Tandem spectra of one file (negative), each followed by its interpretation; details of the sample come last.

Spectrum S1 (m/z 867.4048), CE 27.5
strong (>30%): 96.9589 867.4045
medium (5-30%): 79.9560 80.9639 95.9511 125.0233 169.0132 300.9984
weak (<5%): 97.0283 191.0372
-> Likely formula C40H68O18S ([M-H]-, ion C40H67O18S-).

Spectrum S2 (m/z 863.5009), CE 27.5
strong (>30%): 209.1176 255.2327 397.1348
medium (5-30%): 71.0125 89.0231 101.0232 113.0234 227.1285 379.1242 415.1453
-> Ion formula probably C43H75O17-.
Peak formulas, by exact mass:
- 415.1453 = C15H27O13-
- 397.1348 = C15H25O12-
- 379.1242 = C15H23O11-
- 255.2327 = C16H31O2-
- 227.1285 = C12H19O4-
- 209.1176 = C12H17O3-

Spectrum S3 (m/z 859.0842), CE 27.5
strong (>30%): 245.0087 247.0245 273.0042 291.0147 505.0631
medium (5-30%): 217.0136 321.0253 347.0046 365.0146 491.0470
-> Likely formula C36H28O25 ([M-H]-, ion C36H27O25-).
Peak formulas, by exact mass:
- 505.0631 = C22H17O14-
- 491.0470 = C21H15O14-
- 365.0146 = C15H9O11-
- 321.0253 = C14H9O9-
- 291.0147 = C13H7O8-
- 247.0245 = C12H7O6-
